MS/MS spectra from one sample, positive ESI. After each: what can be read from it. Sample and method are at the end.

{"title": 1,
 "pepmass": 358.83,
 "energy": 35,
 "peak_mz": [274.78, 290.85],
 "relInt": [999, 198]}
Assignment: Reads as inorganic or metal-containing ion. Observed at 11.1 min.

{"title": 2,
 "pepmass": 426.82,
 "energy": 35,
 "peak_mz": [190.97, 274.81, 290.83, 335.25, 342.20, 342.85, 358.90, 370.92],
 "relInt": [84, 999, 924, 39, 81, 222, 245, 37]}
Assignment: Reads as inorganic or metal-containing ion. Observed at 11.1 min.

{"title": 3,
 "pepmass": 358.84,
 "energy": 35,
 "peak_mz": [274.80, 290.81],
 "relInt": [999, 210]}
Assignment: Reads as inorganic or metal-containing ion. Observed at 11.2 min.

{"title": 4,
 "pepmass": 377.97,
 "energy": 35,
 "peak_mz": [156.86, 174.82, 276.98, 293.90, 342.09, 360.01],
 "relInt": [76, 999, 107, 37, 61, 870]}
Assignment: Reads as inorganic or metal-containing ion. Observed at 11.2 min.

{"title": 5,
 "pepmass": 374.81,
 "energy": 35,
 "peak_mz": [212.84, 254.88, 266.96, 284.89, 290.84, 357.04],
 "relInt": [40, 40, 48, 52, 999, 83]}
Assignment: Reads as inorganic or metal-containing ion. Observed at 11.2 min.

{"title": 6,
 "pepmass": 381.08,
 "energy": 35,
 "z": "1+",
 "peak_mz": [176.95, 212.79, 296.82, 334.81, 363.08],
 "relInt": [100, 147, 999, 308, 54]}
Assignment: Reads as inorganic or metal-containing ion. Observed at 11.2 min.

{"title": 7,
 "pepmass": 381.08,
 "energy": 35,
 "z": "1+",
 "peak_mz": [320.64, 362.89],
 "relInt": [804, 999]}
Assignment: Reads as inorganic or metal-containing ion. A better scan would help confirm this. Observed at 12.0 min.

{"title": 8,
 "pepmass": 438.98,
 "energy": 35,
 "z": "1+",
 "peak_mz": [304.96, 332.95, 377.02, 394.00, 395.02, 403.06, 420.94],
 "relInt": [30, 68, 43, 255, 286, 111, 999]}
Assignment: Reads as inorganic or metal-containing ion. A better scan would help confirm this. Observed at 13.4 min.

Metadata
Listed for the study as a whole: food metagenome, blank sample
MS platform: LTQ-FT (Thermo Fisher Scientific)
This injection: food: Liquid milk; organism: food metagenome
Project: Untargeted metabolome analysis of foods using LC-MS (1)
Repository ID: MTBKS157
